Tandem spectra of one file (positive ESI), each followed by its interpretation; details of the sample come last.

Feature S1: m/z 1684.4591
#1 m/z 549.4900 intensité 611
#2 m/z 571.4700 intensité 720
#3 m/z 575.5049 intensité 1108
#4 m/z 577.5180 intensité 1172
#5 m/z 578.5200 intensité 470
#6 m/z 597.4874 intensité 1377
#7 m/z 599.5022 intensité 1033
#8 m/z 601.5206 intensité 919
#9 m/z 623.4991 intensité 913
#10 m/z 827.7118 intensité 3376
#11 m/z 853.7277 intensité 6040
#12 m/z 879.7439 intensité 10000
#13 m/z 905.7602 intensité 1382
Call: The ion is C106H196NaO12+. Another ion of the same compound would help confirm this. Much of the strong signal is not assigned to this ion. Observed at 1244 s. Collision energy 27.5.

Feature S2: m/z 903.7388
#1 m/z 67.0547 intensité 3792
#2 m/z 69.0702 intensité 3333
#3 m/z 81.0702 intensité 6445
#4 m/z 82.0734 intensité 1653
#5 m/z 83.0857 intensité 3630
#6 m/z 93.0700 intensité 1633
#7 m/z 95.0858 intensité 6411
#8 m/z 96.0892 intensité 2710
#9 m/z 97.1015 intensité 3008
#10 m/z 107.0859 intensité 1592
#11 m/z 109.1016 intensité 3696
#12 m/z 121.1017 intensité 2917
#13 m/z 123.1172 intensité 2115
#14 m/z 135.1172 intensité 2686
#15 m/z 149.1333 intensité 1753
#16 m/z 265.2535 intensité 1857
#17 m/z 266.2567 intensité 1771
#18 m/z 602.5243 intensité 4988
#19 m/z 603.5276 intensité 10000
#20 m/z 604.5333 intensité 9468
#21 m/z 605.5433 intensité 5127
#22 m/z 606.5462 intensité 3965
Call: Ion formula probably C57H100NaO6+. Confidence 0.75. The spectrum may be mixed. Observed at 1244 s. Collision energy 27.5.
Fragment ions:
- m/z 67.0547 C5H7+
- m/z 69.0702 C5H9+
- m/z 81.0702 C6H9+
- m/z 83.0857 C6H11+
- m/z 93.0700 C7H9+
- m/z 95.0858 C7H11+
- m/z 97.1015 C7H13+
- m/z 107.0859 C8H11+
- m/z 109.1016 C8H13+
- m/z 121.1017 C9H13+
- m/z 123.1172 C9H15+
- m/z 135.1172 C10H15+
- m/z 149.1333 C11H17+
- m/z 265.2535 C18H33O+

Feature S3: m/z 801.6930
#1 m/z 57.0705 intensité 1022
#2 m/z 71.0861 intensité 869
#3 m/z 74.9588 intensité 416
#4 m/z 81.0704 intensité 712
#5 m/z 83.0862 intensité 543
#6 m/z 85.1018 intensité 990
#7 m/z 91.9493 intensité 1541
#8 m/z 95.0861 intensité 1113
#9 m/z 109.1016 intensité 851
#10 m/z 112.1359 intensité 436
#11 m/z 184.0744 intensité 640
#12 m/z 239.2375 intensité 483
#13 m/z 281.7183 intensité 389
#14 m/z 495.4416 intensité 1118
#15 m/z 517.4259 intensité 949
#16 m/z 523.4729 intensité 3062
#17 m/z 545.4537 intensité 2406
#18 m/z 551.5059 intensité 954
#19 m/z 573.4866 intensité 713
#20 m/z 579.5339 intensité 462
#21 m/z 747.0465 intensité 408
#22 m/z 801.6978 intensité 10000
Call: Ion formula probably C49H94NaO6+. Observed at 1244 s. Collision energy 27.5.
Fragment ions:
- m/z 57.0705 C4H9+
- m/z 71.0861 C5H11+
- m/z 81.0704 C6H9+
- m/z 83.0862 C6H11+
- m/z 85.1018 C6H13+
- m/z 95.0861 C7H11+
- m/z 109.1016 C8H13+
- m/z 239.2375 C16H31O+
- m/z 517.4259 C31H58NaO4+
- m/z 545.4537 C33H62NaO4+
- m/z 573.4866 C35H66NaO4+
- m/z 801.6978 C49H94NaO6+ (precursor)

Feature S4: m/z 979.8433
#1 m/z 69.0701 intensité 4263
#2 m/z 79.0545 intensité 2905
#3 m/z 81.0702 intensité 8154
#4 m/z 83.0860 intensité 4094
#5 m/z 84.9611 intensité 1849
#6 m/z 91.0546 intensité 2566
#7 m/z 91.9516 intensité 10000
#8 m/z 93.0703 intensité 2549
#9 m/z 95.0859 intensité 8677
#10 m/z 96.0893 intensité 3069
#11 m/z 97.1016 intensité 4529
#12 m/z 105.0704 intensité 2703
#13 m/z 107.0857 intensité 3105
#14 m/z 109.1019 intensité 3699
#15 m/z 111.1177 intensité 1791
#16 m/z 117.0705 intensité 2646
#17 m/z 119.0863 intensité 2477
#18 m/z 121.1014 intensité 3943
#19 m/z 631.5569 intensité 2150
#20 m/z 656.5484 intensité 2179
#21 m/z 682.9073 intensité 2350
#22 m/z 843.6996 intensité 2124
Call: Ion formula probably C62H111N2O6+. Another ion of the same compound would help confirm this. Confidence 0.61. Observed at 1245 s. Collision energy 27.5.
Fragment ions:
- m/z 69.0701 C5H9+
- m/z 79.0545 C6H7+
- m/z 81.0702 C6H9+
- m/z 83.0860 C6H11+
- m/z 91.0546 C7H7+
- m/z 93.0703 C7H9+
- m/z 95.0859 C7H11+
- m/z 97.1016 C7H13+
- m/z 105.0704 C8H9+
- m/z 107.0857 C8H11+
- m/z 109.1019 C8H13+
- m/z 111.1177 C8H15+
- m/z 117.0705 C9H9+
- m/z 119.0863 C9H11+
- m/z 121.1014 C9H13+
- m/z 631.5569 C43H71N2O+

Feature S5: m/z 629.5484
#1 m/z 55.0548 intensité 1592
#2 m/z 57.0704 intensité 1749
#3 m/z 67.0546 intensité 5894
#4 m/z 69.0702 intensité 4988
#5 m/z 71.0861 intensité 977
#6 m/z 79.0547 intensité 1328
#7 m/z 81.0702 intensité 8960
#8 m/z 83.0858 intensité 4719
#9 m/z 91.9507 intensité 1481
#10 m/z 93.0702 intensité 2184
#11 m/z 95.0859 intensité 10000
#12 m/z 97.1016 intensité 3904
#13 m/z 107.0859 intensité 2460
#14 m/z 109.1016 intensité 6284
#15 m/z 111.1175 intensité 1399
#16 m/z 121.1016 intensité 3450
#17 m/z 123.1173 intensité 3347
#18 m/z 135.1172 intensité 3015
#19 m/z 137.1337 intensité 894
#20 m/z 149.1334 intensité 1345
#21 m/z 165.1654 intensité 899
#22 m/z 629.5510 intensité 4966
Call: Ion formula probably C41H73O4+. Observed at 1245 s. Collision energy 27.5.
Fragment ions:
- m/z 55.0548 C4H7+
- m/z 57.0704 C4H9+
- m/z 67.0546 C5H7+
- m/z 69.0702 C5H9+
- m/z 71.0861 C5H11+
- m/z 79.0547 C6H7+
- m/z 81.0702 C6H9+
- m/z 83.0858 C6H11+
- m/z 93.0702 C7H9+
- m/z 95.0859 C7H11+
- m/z 97.1016 C7H13+
- m/z 107.0859 C8H11+
- m/z 109.1016 C8H13+
- m/z 111.1175 C8H15+
- m/z 121.1016 C9H13+
- m/z 123.1173 C9H15+
- m/z 135.1172 C10H15+
- m/z 137.1337 C10H17+
- m/z 149.1334 C11H17+
- m/z 165.1654 C12H21+
- m/z 629.5510 C41H73O4+ (precursor)

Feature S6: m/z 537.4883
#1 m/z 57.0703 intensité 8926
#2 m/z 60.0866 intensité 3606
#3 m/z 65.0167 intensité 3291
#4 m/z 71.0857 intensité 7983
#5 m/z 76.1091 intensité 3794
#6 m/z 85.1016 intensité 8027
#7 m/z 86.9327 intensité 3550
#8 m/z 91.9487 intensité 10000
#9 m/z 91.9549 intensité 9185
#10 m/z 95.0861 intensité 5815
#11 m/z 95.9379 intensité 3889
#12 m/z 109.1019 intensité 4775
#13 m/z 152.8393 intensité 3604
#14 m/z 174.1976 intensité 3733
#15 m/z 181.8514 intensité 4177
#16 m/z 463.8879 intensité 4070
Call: The ion is C34H65O4+. This scan alone may not settle the call. Much of the strong signal is not assigned to this ion. Observed at 1245 s. Collision energy 27.5.

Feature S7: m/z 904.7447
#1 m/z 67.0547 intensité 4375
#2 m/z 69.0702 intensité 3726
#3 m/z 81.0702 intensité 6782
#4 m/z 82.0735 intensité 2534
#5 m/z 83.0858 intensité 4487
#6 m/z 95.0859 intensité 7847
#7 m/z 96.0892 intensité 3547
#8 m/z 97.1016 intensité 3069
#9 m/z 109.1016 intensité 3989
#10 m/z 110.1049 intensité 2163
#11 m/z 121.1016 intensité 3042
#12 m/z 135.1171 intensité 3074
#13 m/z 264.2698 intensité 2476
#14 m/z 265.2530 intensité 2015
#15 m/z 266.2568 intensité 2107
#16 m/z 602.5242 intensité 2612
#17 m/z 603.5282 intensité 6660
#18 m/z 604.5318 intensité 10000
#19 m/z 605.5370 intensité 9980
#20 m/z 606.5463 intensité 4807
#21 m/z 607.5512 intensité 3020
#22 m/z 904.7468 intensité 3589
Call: The ion is C57H100NaO6+. Likely class: Glycerolipids. The selected precursor is its M+1 isotope peak. Confidence 0.95. Observed at 1245 s. Collision energy 27.5.

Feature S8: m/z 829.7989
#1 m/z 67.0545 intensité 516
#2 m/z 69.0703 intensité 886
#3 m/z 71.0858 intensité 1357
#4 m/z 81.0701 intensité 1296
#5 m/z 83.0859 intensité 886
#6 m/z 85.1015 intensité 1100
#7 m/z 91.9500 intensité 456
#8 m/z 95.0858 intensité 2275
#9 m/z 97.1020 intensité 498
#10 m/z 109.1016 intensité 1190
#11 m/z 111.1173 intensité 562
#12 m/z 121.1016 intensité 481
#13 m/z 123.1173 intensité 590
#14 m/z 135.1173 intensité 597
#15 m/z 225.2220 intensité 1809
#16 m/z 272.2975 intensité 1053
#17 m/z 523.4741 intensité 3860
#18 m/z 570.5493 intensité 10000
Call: Small ions: 135.1173 C10H15+, 123.1173 C9H15+, 111.1173 C8H15+, 109.1016 C8H13+, 95.0858 C7H11+, 85.1015 C6H13+, 83.0859 C6H11+, 81.0701 C6H9+, 71.0858 C5H11+, 69.0703 C5H9+, 67.0545 C5H7+. No confident formula. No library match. Observed at 1247 s. Collision energy 27.5.

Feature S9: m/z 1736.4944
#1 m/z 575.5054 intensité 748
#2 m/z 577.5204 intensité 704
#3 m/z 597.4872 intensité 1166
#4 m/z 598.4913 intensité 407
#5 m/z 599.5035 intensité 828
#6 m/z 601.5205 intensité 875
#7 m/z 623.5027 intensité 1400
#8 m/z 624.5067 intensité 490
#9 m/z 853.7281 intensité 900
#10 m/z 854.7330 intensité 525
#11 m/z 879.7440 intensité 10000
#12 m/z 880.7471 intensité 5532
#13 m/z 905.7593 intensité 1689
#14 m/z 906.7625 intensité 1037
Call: The ion is C110H200NaO12+. Another ion of the same compound would help confirm this. Much of the strong signal is not assigned to this ion. Observed at 1247 s. Collision energy 27.5.

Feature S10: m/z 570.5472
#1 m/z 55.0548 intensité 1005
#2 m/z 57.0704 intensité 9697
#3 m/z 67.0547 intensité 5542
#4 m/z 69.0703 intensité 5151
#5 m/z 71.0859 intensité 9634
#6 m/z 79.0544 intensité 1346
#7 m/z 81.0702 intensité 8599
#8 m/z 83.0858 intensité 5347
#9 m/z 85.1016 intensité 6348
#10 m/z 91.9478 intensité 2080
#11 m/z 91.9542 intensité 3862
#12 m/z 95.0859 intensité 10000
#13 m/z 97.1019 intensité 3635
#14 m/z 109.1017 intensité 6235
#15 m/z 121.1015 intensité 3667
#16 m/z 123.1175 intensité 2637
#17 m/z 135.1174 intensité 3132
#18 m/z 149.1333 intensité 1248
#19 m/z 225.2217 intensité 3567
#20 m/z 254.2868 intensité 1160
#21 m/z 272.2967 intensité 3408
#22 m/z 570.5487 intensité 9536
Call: Tentative formulas, best first: C35H72NO4+ 0.80. If C35H72NO4+: assigned ions: 272.2967 C17H38NO+, 254.2868 C17H36N+, 225.2217 C15H29O+, 149.1333 C11H17+, 135.1174 C10H15+, 123.1175 C9H15+, 121.1015 C9H13+, 109.1017 C8H13+, 97.1019 C7H13+, 95.0859 C7H11+, 85.1016 C6H13+, 83.0858 C6H11+, 81.0702 C6H9+, 79.0544 C6H7+, 71.0859 C5H11+, 69.0703 C5H9+, 67.0547 C5H7+, 57.0704 C4H9+, 55.0548 C4H7+. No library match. Observed at 1247 s. Collision energy 27.5.

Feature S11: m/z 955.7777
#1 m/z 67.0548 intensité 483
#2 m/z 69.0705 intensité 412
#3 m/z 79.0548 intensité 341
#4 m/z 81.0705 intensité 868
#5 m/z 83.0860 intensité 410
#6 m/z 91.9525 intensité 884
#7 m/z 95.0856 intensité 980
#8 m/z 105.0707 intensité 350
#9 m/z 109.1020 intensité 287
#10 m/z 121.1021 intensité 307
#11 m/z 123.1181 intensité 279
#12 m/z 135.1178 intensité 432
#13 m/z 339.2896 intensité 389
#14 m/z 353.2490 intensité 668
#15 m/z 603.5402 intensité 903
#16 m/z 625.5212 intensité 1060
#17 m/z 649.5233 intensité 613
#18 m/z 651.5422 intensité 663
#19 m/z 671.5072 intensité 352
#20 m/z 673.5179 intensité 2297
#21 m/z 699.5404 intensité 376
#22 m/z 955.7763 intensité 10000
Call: Ion formula probably C61H104NaO6+. Observed at 1247 s. Collision energy 27.5.
Fragment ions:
- m/z 67.0548 C5H7+
- m/z 69.0705 C5H9+
- m/z 79.0548 C6H7+
- m/z 81.0705 C6H9+
- m/z 83.0860 C6H11+
- m/z 95.0856 C7H11+
- m/z 105.0707 C8H9+
- m/z 109.1020 C8H13+
- m/z 121.1021 C9H13+
- m/z 123.1181 C9H15+
- m/z 135.1178 C10H15+
- m/z 603.5402 C39H71O4+
- m/z 651.5422 C43H71O4+
- m/z 671.5072 C43H68NaO4+
- m/z 955.7763 C61H104NaO6+ (precursor)

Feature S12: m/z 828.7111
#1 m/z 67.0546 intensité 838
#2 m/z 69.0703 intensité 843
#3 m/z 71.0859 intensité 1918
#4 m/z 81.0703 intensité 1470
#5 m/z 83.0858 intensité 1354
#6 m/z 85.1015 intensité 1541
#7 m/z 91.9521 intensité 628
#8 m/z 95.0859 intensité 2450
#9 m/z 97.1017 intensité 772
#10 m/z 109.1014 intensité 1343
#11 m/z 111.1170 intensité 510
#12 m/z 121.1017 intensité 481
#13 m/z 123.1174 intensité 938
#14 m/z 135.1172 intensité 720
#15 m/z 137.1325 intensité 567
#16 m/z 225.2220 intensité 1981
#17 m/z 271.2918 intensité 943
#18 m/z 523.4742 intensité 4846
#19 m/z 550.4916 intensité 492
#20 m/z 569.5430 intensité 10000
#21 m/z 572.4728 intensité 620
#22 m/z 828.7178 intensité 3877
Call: The ion is C51H96NaO6+. Likely class: Glycerolipids. The selected precursor is its M+1 isotope peak. Confidence 0.91. The spectrum may be mixed. Observed at 1248 s. Collision energy 27.5.

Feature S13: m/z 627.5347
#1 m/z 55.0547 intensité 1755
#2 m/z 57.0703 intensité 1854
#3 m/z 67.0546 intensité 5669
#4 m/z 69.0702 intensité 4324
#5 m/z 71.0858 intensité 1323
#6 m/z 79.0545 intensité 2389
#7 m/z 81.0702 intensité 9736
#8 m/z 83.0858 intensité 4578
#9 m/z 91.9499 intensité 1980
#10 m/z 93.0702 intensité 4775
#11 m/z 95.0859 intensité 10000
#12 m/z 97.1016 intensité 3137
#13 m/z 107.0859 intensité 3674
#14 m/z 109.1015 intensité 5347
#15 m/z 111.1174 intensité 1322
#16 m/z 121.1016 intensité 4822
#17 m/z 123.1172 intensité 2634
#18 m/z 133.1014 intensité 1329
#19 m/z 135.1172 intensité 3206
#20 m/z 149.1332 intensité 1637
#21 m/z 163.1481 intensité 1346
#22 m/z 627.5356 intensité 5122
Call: C41H71O4+; most likely C41H72O5 as [M+H-H2O]+. No structure assigned. Likely class: Glycerolipids. Confidence 0.87. Observed at 1248 s. Collision energy 27.5.
Fragment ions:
- m/z 55.0547 C4H7+
- m/z 57.0703 C4H9+
- m/z 67.0546 C5H7+
- m/z 69.0702 C5H9+
- m/z 71.0858 C5H11+
- m/z 79.0545 C6H7+
- m/z 81.0702 C6H9+
- m/z 83.0858 C6H11+
- m/z 93.0702 C7H9+
- m/z 95.0859 C7H11+
- m/z 97.1016 C7H13+
- m/z 107.0859 C8H11+
- m/z 109.1015 C8H13+
- m/z 111.1174 C8H15+
- m/z 121.1016 C9H13+
- m/z 123.1172 C9H15+
- m/z 133.1014 C10H13+
- m/z 135.1172 C10H15+
- m/z 149.1332 C11H17+
- m/z 163.1481 C12H19+
- m/z 627.5356 C41H71O4+ (precursor)

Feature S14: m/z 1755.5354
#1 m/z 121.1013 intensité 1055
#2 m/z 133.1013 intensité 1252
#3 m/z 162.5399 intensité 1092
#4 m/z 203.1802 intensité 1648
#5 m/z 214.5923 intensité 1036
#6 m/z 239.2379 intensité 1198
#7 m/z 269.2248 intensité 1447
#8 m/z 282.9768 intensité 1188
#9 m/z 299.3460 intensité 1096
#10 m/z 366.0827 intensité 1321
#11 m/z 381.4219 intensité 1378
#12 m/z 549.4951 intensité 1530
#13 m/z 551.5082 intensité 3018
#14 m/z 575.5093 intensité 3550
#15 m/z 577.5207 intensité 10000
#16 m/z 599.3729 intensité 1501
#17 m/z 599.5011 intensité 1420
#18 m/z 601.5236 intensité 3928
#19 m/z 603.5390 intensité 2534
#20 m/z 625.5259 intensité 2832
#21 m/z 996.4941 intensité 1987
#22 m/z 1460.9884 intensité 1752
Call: The ion is C112H204NO12+. Another ion of the same compound would help confirm this. Much of the strong signal is not assigned to this ion. Observed at 1248 s. Collision energy 27.5.

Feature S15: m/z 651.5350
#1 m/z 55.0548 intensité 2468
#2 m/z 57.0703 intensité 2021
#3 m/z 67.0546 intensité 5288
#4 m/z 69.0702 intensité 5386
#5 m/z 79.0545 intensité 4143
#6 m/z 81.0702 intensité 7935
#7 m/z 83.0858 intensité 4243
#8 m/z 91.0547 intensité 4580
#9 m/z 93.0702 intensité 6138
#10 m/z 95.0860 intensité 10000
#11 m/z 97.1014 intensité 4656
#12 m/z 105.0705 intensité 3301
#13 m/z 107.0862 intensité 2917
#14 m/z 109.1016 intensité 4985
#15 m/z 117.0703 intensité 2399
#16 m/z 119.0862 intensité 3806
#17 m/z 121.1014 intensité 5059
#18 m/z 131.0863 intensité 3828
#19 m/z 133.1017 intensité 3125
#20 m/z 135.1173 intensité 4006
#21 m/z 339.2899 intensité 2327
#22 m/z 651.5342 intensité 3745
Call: Ion formula probably C43H71O4+. Observed at 1248 s. Collision energy 27.5.
Fragment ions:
- m/z 55.0548 C4H7+
- m/z 57.0703 C4H9+
- m/z 67.0546 C5H7+
- m/z 69.0702 C5H9+
- m/z 79.0545 C6H7+
- m/z 81.0702 C6H9+
- m/z 83.0858 C6H11+
- m/z 91.0547 C7H7+
- m/z 93.0702 C7H9+
- m/z 95.0860 C7H11+
- m/z 97.1014 C7H13+
- m/z 105.0705 C8H9+
- m/z 107.0862 C8H11+
- m/z 109.1016 C8H13+
- m/z 117.0703 C9H9+
- m/z 119.0862 C9H11+
- m/z 121.1014 C9H13+
- m/z 131.0863 C10H11+
- m/z 133.1017 C10H13+
- m/z 135.1173 C10H15+
- m/z 339.2899 C21H39O3+
- m/z 651.5342 C43H71O4+ (precursor)

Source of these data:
Instrument: Thermo Q Exactive Orbitrap
Study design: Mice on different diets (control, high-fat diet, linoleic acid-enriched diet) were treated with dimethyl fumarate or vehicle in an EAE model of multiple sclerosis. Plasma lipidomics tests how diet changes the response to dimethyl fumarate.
Run type: pooled QC
Sample: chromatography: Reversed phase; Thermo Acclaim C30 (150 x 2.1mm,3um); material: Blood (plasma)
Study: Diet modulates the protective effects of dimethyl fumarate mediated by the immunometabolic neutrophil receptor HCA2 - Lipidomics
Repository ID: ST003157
